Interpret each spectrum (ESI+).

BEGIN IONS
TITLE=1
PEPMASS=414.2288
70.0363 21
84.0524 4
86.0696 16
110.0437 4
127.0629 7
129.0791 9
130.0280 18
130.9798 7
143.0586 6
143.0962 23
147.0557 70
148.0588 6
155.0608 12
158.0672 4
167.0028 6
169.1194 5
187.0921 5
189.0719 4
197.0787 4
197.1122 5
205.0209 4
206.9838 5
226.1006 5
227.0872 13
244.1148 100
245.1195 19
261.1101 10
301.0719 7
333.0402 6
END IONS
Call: Probably not a sample metabolite as such: magnesium adduct ion, MgC18H36N3O4S+. RT 81 s.

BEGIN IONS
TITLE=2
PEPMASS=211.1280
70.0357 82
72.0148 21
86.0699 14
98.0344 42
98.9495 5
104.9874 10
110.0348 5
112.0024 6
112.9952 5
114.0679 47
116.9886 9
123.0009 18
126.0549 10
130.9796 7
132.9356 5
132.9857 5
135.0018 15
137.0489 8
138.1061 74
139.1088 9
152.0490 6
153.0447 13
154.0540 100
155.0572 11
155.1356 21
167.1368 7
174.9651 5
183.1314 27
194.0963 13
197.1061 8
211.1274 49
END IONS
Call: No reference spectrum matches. Formula: undetermined. Fragments with one fitting formula: 98.0344 C3H4N3O+. RT 82 s.

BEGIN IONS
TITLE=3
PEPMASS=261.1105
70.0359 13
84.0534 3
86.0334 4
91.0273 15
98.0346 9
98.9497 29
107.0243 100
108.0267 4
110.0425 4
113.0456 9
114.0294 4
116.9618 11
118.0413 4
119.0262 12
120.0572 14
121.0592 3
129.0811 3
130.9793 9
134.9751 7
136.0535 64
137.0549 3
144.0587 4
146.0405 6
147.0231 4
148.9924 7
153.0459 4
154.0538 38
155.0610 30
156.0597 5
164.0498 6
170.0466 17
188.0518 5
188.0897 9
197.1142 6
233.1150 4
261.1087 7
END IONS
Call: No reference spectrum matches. Formula: undetermined. Losses from the precursor: C3H9NO2 to 170.0466. Fragments with one fitting formula: 98.0346 C3H4N3O+. RT 85 s.

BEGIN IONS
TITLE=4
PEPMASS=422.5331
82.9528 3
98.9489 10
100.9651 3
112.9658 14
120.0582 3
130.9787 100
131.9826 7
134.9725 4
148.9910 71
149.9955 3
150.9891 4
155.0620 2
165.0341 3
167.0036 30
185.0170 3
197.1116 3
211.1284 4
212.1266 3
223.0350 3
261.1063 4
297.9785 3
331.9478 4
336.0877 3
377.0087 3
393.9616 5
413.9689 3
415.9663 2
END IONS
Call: Likely inorganic or metal-containing ion. RT 88 s.

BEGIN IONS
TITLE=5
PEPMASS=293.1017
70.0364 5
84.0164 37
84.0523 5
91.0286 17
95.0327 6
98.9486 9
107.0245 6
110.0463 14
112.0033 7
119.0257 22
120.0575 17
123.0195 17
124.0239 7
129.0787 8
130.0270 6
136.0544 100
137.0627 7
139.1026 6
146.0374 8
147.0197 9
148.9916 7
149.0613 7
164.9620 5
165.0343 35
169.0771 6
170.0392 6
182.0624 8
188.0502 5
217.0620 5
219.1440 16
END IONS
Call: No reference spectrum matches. Formula: undetermined. Fragments with one fitting formula: 123.0195 C5H3N2O2+, 112.0033 C4H2NO3+, 91.0286 C5H3N2+. RT 68 s.

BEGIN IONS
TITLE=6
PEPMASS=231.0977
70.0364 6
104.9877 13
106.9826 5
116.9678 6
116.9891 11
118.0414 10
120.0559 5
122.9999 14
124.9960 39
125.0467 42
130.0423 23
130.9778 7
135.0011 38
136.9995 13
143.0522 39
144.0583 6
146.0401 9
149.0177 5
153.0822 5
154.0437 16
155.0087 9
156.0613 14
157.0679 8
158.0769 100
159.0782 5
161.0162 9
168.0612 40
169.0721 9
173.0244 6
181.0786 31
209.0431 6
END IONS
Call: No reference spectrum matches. Formula: undetermined. Fragments with one fitting formula: 169.0721 C6H9N4O2+, 120.0559 C6H6N3+. RT 115 s.

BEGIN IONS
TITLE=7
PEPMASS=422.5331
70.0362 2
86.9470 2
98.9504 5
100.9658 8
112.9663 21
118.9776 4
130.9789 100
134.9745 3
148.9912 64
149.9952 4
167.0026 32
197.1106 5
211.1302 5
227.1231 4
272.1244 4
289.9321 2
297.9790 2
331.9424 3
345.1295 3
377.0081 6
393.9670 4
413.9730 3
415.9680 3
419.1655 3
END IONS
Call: Likely inorganic or metal-containing ion. RT 119 s.

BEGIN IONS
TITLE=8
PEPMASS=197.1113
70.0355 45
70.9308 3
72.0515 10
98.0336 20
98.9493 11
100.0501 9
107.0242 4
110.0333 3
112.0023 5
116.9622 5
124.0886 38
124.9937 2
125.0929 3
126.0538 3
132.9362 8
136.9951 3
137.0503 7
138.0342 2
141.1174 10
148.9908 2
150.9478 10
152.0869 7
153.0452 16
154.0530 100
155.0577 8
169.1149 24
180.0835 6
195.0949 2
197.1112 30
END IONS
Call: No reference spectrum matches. Formula: undetermined. Losses from the precursor: CO to 169.1149. Fragments with one fitting formula: 100.0501 C3H6N3O+. RT 95 s.

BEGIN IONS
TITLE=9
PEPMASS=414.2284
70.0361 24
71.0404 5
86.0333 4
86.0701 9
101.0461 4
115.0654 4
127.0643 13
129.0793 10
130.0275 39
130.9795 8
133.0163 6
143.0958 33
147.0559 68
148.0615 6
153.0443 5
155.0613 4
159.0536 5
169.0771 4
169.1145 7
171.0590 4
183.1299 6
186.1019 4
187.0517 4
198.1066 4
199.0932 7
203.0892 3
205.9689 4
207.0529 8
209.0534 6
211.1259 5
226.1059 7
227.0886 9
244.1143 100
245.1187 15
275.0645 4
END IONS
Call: Probably not a sample metabolite as such: magnesium adduct ion, MgC18H36N3O4S+. RT 79 s.

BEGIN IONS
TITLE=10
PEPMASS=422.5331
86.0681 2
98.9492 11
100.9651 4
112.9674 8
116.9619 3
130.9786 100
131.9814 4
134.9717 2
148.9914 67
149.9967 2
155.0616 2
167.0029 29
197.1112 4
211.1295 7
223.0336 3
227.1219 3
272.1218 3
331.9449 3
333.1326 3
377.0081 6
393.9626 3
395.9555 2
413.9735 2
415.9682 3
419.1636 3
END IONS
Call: Likely inorganic or metal-containing ion. RT 117 s.

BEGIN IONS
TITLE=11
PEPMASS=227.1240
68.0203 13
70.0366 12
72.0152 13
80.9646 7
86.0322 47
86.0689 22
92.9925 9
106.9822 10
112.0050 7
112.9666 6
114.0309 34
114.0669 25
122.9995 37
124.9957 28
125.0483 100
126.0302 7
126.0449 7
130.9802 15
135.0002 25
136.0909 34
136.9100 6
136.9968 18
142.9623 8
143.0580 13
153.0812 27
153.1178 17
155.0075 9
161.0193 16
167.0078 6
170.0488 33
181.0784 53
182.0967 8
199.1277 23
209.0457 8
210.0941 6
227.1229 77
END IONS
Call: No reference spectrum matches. Formula: undetermined. Losses from the precursor: CO to 199.1277. RT 118 s.

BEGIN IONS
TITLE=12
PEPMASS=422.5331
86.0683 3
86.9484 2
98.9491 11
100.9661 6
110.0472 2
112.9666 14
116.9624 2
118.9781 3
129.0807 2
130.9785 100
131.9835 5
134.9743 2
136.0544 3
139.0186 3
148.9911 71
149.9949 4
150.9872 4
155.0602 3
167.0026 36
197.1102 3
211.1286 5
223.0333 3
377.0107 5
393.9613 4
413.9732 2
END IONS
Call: Likely inorganic or metal-containing ion. RT 83 s.

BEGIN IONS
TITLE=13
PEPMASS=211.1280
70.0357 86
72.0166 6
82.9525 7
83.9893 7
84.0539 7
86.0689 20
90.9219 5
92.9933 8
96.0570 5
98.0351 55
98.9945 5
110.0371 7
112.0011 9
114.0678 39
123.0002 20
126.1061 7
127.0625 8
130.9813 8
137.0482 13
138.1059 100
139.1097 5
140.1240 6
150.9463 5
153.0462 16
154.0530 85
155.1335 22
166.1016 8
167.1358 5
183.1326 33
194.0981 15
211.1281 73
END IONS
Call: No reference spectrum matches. Formula: undetermined. Losses from the precursor: CO to 183.1326. RT 85 s.

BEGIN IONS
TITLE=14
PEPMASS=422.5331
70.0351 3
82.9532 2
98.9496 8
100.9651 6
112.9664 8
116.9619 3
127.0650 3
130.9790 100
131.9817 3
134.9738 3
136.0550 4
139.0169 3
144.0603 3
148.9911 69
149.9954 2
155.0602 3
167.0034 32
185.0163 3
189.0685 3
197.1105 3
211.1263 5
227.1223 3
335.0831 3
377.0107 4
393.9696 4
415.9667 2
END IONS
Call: Likely inorganic or metal-containing ion. RT 87 s.

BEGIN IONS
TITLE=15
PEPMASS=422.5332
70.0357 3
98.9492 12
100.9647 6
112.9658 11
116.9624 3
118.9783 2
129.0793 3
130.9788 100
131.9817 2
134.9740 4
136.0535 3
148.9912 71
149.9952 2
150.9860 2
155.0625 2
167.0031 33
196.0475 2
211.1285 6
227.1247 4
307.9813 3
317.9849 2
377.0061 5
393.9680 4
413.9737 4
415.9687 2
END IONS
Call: Likely inorganic or metal-containing ion. RT 85 s.

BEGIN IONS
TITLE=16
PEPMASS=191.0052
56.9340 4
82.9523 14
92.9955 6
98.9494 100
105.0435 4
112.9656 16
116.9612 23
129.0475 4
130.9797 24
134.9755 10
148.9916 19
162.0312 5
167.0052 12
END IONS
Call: Likely inorganic or metal-containing ion. RT 69 s.

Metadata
Organism or sample type: Staphylococcus sp.
Acquired on: impact HD
Material: culture extract of skin isolate
Medium: TSB
Extract: SPE HLB, 100% MeOH elution
Setting: human skin isolate
Study: Human Skin Microbiome Isolates
Keywords: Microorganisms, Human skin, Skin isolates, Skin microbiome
